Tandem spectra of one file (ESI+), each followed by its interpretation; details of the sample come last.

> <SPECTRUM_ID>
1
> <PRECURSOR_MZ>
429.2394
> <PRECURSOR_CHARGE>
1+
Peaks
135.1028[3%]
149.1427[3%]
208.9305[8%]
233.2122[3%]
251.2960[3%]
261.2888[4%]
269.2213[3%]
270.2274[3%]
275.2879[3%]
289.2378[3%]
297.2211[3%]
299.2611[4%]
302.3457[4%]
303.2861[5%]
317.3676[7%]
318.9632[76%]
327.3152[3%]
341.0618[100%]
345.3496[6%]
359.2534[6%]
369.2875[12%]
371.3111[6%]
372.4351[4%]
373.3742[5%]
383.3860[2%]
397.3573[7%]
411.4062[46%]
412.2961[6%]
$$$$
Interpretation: Likely siloxane background ion. A better scan would help confirm this. (p = 0.93). It comes off at 32.2 min.

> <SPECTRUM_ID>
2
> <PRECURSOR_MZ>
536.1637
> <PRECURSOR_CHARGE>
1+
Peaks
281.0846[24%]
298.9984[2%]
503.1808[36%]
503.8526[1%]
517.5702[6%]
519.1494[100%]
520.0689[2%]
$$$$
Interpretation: Likely siloxane background ion. A better scan would help confirm this. (p = 0.93). It comes off at 32.3 min.

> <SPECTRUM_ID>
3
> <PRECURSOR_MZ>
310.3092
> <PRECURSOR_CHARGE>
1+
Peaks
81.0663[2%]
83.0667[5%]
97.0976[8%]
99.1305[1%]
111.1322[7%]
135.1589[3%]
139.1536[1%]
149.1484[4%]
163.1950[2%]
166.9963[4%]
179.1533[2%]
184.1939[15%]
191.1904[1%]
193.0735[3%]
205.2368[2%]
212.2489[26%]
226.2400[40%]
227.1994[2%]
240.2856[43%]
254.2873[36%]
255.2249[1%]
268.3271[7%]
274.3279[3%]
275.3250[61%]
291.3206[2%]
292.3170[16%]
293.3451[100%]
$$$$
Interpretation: Ion formula probably C20H40NO+. Some main peaks are unassigned, so the spectrum may be mixed. It comes off at 32.4 min.

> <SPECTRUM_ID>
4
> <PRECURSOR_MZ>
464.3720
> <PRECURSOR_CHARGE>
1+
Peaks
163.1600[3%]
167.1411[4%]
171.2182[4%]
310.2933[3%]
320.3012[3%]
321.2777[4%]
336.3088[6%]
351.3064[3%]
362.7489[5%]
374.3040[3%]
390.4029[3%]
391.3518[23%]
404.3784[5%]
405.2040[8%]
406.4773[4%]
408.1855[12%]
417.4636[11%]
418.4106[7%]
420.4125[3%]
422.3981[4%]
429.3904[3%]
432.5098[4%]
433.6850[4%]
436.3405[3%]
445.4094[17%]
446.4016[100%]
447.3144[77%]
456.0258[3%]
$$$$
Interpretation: Ion formula probably C28H50NO4+. Some main peaks are unassigned, so the spectrum may be mixed. It comes off at 32.4 min.

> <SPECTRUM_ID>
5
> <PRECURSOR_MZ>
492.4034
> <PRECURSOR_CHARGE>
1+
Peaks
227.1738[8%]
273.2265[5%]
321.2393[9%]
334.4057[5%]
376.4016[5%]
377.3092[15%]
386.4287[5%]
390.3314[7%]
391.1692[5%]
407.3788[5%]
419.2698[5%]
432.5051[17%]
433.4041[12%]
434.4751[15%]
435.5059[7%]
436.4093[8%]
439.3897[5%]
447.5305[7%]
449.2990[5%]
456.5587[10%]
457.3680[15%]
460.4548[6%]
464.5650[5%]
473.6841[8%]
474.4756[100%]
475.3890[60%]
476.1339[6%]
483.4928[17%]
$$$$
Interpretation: Ion formula probably C30H54NO4+. Some main peaks are unassigned, so the spectrum may be mixed. It comes off at 32.4 min.

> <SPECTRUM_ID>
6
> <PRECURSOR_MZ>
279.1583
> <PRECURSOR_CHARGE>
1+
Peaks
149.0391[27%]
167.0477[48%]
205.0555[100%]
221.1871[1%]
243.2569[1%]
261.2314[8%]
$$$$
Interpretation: The ion is C16H23O4+. A better scan would help confirm this. Some main peaks are unassigned, so the spectrum may be mixed. It comes off at 32.4 min.

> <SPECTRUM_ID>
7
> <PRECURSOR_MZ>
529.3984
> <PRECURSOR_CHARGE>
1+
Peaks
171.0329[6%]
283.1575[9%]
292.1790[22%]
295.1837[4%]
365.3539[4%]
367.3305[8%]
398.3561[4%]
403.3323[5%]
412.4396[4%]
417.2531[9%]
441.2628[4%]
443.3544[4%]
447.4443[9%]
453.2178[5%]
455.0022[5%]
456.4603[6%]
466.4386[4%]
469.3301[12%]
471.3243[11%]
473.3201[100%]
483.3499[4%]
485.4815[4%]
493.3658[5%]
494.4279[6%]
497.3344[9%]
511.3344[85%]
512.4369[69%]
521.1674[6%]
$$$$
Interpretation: Ion formula probably C32H53N2O4+. A better scan would help confirm this. Some main peaks are unassigned, so the spectrum may be mixed. It comes off at 32.5 min.

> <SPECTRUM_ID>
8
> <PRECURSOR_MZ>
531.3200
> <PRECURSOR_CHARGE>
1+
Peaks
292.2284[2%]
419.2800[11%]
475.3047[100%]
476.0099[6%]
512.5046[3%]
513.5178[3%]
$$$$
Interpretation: Ion formula probably C34H39N6+. A better scan would help confirm this. Some main peaks are unassigned, so the spectrum may be mixed. It comes off at 32.5 min.

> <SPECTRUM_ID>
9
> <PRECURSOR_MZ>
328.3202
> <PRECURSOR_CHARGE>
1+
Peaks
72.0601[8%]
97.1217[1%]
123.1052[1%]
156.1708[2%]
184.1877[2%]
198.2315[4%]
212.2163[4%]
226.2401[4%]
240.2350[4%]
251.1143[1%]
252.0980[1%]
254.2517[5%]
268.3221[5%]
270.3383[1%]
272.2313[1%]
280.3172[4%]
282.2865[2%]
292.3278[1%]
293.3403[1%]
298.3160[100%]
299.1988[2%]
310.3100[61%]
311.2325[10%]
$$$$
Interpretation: Ion formula probably C20H42NO2+. It comes off at 32.6 min.

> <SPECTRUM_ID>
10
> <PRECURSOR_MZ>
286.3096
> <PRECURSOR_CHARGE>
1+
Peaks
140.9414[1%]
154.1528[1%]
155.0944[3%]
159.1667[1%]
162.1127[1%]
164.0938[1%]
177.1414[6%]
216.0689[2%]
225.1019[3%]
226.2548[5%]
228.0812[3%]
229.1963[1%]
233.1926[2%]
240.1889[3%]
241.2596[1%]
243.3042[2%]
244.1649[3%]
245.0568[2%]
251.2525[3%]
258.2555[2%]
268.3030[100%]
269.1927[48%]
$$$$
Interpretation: Ion formula probably C18H40NO+. It comes off at 32.7 min.

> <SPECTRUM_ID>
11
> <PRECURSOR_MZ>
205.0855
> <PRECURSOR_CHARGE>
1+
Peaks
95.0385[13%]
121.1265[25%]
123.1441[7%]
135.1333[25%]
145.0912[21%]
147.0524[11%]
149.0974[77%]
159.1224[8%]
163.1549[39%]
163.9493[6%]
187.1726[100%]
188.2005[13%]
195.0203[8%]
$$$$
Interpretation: The ion is C12H13O3+. A better scan would help confirm this. Some main peaks are unassigned, so the spectrum may be mixed. It comes off at 32.9 min.

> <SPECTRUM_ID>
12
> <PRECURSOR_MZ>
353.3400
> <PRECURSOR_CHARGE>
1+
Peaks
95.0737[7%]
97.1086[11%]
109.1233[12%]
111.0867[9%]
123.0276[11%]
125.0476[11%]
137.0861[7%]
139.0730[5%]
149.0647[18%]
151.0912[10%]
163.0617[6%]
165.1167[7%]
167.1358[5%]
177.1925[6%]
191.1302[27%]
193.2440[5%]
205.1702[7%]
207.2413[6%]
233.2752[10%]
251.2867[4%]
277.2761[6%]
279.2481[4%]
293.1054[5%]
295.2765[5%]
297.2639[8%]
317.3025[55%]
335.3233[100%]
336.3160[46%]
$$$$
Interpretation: The ion is C23H45O2+. A better scan would help confirm this. Some main peaks are unassigned, so the spectrum may be mixed. It comes off at 32.9 min.

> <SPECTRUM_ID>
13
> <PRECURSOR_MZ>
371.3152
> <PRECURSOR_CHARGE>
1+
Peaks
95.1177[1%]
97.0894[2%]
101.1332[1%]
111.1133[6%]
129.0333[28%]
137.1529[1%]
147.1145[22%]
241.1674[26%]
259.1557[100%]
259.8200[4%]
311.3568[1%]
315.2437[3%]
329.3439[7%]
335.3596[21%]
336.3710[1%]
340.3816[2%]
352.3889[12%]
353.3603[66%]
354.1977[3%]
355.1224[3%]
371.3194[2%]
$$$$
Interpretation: Ion formula probably C22H43O4+. A better scan would help confirm this. Some main peaks are unassigned, so the spectrum may be mixed. It comes off at 33.1 min.

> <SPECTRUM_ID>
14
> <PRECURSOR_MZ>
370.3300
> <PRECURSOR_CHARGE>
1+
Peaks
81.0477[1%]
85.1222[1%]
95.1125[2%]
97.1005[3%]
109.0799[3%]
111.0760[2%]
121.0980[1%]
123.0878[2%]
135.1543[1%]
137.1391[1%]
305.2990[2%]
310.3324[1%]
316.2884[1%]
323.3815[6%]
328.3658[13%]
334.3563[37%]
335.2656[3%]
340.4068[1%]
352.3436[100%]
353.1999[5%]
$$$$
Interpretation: The ion is C22H44NO3+. A better scan would help confirm this. Some main peaks are unassigned, so the spectrum may be mixed. It comes off at 33.2 min.

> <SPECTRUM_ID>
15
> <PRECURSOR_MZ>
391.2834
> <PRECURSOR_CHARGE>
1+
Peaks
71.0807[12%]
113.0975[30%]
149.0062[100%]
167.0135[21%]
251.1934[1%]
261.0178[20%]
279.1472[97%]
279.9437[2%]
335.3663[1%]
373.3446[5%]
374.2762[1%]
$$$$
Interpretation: Ion formula probably C24H39O4+. A better scan would help confirm this. Some main peaks are unassigned, so the spectrum may be mixed. It comes off at 33.2 min.

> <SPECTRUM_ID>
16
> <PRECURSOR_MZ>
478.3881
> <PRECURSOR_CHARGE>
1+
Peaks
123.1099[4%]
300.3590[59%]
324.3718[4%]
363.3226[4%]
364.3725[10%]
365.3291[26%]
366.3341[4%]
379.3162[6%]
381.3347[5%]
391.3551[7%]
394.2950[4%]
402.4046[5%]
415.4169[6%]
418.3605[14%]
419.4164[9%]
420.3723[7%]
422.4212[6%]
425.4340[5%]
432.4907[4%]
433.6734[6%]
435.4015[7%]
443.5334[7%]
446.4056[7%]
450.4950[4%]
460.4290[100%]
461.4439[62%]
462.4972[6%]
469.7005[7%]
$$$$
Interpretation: Ion formula probably C29H52NO4+. It comes off at 33.3 min.

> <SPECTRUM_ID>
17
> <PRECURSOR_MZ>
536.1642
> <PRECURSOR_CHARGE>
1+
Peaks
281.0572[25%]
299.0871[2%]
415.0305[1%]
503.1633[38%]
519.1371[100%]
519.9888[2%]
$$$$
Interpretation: Likely siloxane background ion. A better scan would help confirm this. (p = 0.93). It comes off at 33.4 min.

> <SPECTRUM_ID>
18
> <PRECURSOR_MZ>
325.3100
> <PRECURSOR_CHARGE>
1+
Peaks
93.0697[15%] [C7H9+]
95.0854[59%] [C7H11+]
97.0646[16%] [C6H9O+]
97.1010[36%] [C7H13+]
99.0802[6%] [C6H11O+]
101.0596[6%] [C5H9O2+]
107.0853[18%] [C8H11+]
109.1009[42%] [C8H13+]
111.0801[12%] [C7H11O+]
111.1166[20%] [C8H15+]
113.0959[8%] [C7H13O+]
121.1009[22%] [C9H13+]
123.1165[22%] [C9H15+]
125.0957[14%] [C8H13O+]
125.1324[5%] [C9H17+]
135.0798[6%]
135.1165[27%] [C10H15+ loss of C11H26O2]
137.1320[8%] [C10H17+ loss of C11H24O2]
139.1112[11%] [C9H15O+ loss of C12H26O]
149.1321[18%] [C11H17+ loss of C10H24O2]
151.1480[3%]
153.1272[4%]
163.1478[10%] [C12H19+ loss of C9H22O2]
177.1631[4%]
282.3148[8%]
283.3191[4%]
289.2878[10%] [C21H37+ loss of 2 H2O]
307.2988[100%] [C21H39O+ loss of H2O]
$$$$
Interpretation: C21H41O2+; most likely C21H40O2 as [M+H]+. No structure assigned. Class: Fatty Acyls. (p = 0.94). It comes off at 33.5 min.

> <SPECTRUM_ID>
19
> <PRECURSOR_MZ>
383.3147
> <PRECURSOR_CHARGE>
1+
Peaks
95.0854[33%] [C7H11+]
97.1010[18%] [C7H13+]
109.1010[24%] [C8H13+]
111.1167[10%] [C8H15+]
113.0595[3%] [C6H9O2+]
116.0703[7%]
117.0735[2%]
123.1165[17%] [C9H15+]
125.1321[3%] [C9H17+]
137.1321[7%] [C10H17+]
151.1478[3%] [C11H19+]
165.1632[3%] [C12H21+]
179.1790[1%] [C13H23+]
249.2570[4%] [C18H33+ loss of C5H10O4]
267.2674[19%] [C18H35O+ loss of C5H8O3]
270.3146[3%]
282.3144[2%]
285.2778[4%] [C18H37O2+ loss of C5H6O2]
322.3459[4%]
323.3261[3%]
323.3543[3%]
324.3333[3%]
340.3564[2%]
341.3599[2%]
354.3721[9%]
355.3752[6%]
365.3556[2%]
383.3138[100%] [C23H43O4+ precursor]
$$$$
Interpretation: Ion formula probably C23H43O4+. (p = 0.56). It comes off at 33.6 min.

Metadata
Source: Homo sapiens
Mass spectrometer: LTQ Orbitrap Velos
Method: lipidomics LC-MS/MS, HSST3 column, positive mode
Time: 0 h
Treatment: mock infection (control)
Material: primary lung fibroblasts
Project: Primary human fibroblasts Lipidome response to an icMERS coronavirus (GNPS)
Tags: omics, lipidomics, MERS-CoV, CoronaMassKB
